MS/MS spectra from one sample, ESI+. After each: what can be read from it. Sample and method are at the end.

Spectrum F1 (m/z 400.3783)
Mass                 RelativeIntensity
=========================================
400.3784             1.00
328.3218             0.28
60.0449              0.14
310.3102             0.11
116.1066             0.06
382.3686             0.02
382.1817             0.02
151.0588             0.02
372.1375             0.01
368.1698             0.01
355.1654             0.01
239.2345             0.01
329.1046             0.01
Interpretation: Ion formula C24H50NO3+; adduct and structure open. A better scan would help confirm this. Estimated probability 0.91. RT 680 s.
Assigned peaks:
  m/z 60.0449 C2H6NO+
  m/z 116.1066 C6H14NO+
  m/z 310.3102 C20H40NO+ loss of C4H10O2
  m/z 328.3218 C20H42NO2+ loss of C4H8O
  m/z 382.3686 C24H48NO2+ loss of H2O
  m/z 400.3784 C24H50NO3+ (precursor)

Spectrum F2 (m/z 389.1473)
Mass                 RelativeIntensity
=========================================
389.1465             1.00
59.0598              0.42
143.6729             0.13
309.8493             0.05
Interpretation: Ion C21H22N2NaO4+, likely [M+Na]+ of C21H22N2O4; structure open. Class: Isoindoles and derivatives. Another ion of the same compound would help confirm this. Estimated probability 0.91. RT 684 s.
Assigned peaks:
  m/z 59.0598 C2H7N2+
  m/z 389.1465 C21H22N2NaO4+ (precursor)

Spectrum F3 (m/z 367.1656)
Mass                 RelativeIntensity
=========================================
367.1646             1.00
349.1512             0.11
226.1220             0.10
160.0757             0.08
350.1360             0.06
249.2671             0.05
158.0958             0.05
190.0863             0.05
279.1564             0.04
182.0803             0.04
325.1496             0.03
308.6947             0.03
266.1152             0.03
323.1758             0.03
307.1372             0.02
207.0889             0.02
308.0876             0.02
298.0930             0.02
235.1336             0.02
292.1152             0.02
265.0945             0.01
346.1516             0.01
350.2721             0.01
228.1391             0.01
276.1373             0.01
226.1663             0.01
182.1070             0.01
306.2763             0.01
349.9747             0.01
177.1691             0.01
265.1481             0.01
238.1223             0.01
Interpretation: Ion C21H23N2O4+, likely [M+H]+ of C21H22N2O4; structure open. Estimated probability 0.81. RT 697 s.
Assigned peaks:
  m/z 158.0958 C11H12N+
  m/z 160.0757 C10H10NO+
  m/z 182.0803 C9H12NO3+ loss of C12H11NO
  m/z 190.0863 C11H12NO2+ loss of C10H11NO2
  m/z 207.0889 C11H13NO3+•
  m/z 226.1220 C15H16NO+ loss of C6H7NO3
  m/z 228.1391 C15H18NO+ loss of C6H5NO3
  m/z 235.1336 C14H19O3+ loss of C7H4N2O
  m/z 238.1223 C16H16NO+ loss of C5H7NO3
  m/z 266.1152 C17H16NO2+ loss of C4H7NO2
  m/z 276.1373 C19H18NO+ loss of C2H5NO3
  m/z 298.0930 C16H14N2O4+•
  m/z 323.1758 C20H23N2O2+ loss of CO2
  m/z 350.1360 C21H20NO4+ loss of NH3
  m/z 367.1646 C21H23N2O4+ (precursor)

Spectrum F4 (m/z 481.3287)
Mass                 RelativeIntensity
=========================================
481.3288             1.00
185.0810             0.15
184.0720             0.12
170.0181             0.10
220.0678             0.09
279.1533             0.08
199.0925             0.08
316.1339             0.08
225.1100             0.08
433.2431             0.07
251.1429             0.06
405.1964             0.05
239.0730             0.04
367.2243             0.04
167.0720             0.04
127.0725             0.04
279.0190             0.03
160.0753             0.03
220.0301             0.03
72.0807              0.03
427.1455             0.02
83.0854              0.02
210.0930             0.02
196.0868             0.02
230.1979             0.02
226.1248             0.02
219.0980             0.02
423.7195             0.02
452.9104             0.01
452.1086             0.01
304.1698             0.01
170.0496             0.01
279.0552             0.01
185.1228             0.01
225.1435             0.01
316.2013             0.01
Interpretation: Small ions: 83.0854 C6H11+, 72.0807 C4H10N+. RT 713 s.

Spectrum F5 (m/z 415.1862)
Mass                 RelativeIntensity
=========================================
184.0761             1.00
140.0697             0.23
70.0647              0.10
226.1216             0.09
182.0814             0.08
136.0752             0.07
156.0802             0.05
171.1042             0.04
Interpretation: Ranked ion formulas (unconfirmed): C22H27N2O6+ 0.54. Top candidate: [M+H]+ of C22H26N2O6. Assuming C22H27N2O6+: assigned ions: 226.1216 C15H16NO+, 184.0761 C12H10NO+, 182.0814 C9H12NO3+, 156.0802 C11H10N+, 140.0697 C7H10NO2+, 136.0752 C8H10NO+, 70.0647 C4H8N+. RT 738 s.

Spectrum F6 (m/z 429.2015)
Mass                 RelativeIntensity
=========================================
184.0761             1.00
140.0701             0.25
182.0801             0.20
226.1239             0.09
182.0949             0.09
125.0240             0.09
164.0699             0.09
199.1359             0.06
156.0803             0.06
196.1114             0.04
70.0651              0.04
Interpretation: Small ions: 156.0803 C11H10N+, 125.0240 C6H5O3+. RT 739 s.

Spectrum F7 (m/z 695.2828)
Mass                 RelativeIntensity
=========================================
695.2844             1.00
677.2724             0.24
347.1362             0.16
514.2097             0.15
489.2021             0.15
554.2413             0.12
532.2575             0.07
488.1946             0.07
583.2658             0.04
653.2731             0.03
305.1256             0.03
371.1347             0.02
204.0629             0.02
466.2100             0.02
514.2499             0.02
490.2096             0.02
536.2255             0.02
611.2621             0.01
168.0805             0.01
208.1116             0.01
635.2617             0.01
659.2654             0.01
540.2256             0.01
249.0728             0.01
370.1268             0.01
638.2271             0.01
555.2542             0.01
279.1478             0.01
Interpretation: Neutral losses: H2O to 677.2724, C2H2O to 653.2731. RT 773 s.

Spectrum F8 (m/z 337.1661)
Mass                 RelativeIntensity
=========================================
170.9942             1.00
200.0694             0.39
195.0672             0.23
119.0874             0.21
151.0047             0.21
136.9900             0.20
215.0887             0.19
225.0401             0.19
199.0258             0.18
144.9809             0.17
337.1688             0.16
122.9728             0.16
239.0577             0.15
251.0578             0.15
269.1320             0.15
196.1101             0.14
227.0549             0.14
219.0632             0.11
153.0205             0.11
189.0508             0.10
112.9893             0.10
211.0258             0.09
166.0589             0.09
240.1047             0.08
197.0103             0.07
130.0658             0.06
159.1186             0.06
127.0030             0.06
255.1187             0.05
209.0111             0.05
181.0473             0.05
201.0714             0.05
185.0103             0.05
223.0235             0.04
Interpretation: Small ions: 130.0658 C9H8N+, 127.0030 C5H3O4+. RT 779 s.

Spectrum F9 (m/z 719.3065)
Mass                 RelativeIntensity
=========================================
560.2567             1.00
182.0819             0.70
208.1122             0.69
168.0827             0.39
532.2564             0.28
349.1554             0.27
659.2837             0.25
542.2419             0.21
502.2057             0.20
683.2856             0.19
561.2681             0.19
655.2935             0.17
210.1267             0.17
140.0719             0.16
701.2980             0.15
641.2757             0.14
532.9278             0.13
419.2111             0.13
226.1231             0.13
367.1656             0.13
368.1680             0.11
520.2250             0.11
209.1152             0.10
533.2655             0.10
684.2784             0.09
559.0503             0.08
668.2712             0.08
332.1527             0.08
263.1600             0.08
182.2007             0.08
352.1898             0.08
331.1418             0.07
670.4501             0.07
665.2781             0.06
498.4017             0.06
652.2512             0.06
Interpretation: Neutral losses: H2O to 701.2980, 2 H2O to 683.2856, C2H4O2 to 659.2837. RT 784 s.

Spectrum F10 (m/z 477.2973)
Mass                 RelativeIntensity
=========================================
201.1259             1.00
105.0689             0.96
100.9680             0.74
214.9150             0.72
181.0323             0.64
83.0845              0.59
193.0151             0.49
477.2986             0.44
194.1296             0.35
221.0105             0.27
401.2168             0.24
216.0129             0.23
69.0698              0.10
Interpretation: Small ions: 105.0689 C8H9+, 83.0845 C6H11+, 69.0698 C5H9+. RT 815 s.

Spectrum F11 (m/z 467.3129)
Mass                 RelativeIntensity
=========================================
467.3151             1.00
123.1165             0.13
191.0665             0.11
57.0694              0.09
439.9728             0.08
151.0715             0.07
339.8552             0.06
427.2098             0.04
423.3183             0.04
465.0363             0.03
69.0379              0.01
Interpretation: Small ions: 123.1165 C9H15+, 57.0694 C4H9+. RT 826 s.

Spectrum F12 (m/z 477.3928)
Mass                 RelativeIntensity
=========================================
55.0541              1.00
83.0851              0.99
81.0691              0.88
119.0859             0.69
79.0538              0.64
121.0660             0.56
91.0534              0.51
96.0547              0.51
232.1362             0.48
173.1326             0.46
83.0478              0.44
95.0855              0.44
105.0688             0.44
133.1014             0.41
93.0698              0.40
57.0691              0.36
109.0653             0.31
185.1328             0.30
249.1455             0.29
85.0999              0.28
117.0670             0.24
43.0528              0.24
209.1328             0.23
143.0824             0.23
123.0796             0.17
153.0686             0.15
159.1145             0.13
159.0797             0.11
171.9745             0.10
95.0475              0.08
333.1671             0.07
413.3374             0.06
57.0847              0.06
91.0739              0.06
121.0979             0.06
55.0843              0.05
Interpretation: Tentative composition C30H53O4+. Estimated probability 0.84. RT 834 s.
Assigned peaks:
  m/z 55.0541 C4H7+
  m/z 57.0691 C4H9+
  m/z 79.0538 C6H7+
  m/z 81.0691 C6H9+
  m/z 83.0851 C6H11+
  m/z 85.0999 C6H13+
  m/z 91.0534 C7H7+
  m/z 93.0698 C7H9+
  m/z 95.0855 C7H11+
  m/z 105.0688 C8H9+
  m/z 109.0653 C7H9O+
  m/z 119.0859 C9H11+
  m/z 123.0796 C8H11O+
  m/z 133.1014 C10H13+
  m/z 153.0686 C12H9+
  m/z 159.0797 C11H11O+
  m/z 173.1326 C13H17+
  m/z 185.1328 C14H17+
  m/z 209.1328 C16H17+

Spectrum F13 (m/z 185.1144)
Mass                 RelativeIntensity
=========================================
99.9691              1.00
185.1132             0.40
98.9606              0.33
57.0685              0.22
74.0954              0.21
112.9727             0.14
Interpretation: Likely inorganic or metal-containing ion. A better scan would help confirm this. Estimated probability 0.78. RT 862 s.

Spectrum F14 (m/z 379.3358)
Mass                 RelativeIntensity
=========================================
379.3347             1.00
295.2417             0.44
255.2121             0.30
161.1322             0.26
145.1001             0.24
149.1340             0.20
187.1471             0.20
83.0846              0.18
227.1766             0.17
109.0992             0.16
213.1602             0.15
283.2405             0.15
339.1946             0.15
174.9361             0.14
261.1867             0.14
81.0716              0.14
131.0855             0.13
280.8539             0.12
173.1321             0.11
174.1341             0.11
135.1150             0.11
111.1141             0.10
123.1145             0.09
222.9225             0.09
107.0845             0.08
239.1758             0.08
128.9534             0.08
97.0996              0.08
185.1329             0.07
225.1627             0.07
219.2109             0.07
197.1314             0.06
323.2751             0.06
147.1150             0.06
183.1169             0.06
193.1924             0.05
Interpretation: Tentative composition C28H43+. A better scan would help confirm this. RT 885 s.

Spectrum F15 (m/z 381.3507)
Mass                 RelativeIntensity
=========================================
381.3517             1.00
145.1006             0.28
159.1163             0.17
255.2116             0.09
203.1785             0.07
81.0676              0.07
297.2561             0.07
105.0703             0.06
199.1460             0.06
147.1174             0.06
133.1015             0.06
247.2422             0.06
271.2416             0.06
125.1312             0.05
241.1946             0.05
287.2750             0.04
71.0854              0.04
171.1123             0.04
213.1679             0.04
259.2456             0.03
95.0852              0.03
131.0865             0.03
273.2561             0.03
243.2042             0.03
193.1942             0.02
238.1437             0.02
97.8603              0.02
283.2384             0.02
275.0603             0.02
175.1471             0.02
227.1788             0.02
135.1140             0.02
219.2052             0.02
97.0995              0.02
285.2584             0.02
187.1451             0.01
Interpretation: Tentative composition C28H45+. Estimated probability 0.55. RT 913 s.
Assigned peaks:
  m/z 71.0854 C5H11+
  m/z 95.0852 C7H11+
  m/z 105.0703 C8H9+
  m/z 125.1312 C9H17+
  m/z 133.1015 C10H13+
  m/z 145.1006 C11H13+
  m/z 147.1174 C11H15+
  m/z 159.1163 C12H15+
  m/z 175.1471 C13H19+
  m/z 193.1942 C14H25+ loss of C14H20
  m/z 203.1785 C15H23+ loss of C13H22
  m/z 227.1788 C17H23+ loss of C11H22
  m/z 241.1946 C18H25+ loss of C10H20
  m/z 247.2422 C18H31+ loss of C10H14
  m/z 255.2116 C19H27+ loss of C9H18
  m/z 271.2416 C20H31+ loss of C8H14
  m/z 273.2561 C20H33+ loss of C8H12
  m/z 285.2584 C21H33+ loss of C7H12
  m/z 297.2561 C22H33+ loss of C6H12
  m/z 381.3517 C28H45+ (precursor)

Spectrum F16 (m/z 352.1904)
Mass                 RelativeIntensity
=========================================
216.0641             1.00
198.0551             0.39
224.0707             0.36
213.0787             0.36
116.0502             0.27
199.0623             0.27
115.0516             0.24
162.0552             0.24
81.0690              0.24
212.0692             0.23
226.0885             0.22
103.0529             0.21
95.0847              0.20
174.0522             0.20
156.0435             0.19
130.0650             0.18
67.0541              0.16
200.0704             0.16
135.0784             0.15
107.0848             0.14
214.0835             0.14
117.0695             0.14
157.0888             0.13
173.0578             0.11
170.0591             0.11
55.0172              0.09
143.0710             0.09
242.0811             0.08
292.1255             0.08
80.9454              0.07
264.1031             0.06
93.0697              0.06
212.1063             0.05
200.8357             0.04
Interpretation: Tentative composition C22H26NO3+. Estimated probability 0.80. RT 920 s.
Assigned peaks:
  m/z 55.0172 C3H3O+
  m/z 67.0541 C5H7+
  m/z 81.0690 C6H9+
  m/z 93.0697 C7H9+
  m/z 95.0847 C7H11+
  m/z 107.0848 C8H11+
  m/z 116.0502 C8H6N+
  m/z 117.0695 C9H9+
  m/z 130.0650 C9H8N+
  m/z 156.0435 C10H6NO+ loss of C12H20O2
  m/z 157.0888 C11H11N+•
  m/z 162.0552 C9H8NO2+ loss of C13H18O
  m/z 170.0591 C11H8NO+ loss of C11H18O2
  m/z 198.0551 C12H8NO2+ loss of C10H18O
  m/z 199.0623 C12H9NO2+•
  m/z 200.0704 C12H10NO2+ loss of C10H16O
  m/z 212.0692 C13H10NO2+ loss of C9H16O
  m/z 212.1063 C14H14NO+ loss of C8H12O2
  m/z 213.0787 C13H11NO2+•
  m/z 216.0641 C12H10NO3+ loss of C10H16
  m/z 224.0707 C14H10NO2+ loss of C8H16O
  m/z 242.0811 C14H12NO3+ loss of C8H14

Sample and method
Organism or sample type: Aspergillus section Flavi
Instrument: Agilent Quadrupole Time-of-Flight LC/MS
Preparation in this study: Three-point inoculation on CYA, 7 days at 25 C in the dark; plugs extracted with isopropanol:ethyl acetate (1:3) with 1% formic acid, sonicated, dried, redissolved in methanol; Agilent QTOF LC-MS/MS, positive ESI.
Run details: material: agar culture plugs; medium: Czapek yeast agar (CYA); extract: isopropanol:ethyl acetate (1:3) with 1% formic acid; time: 7 days
Study: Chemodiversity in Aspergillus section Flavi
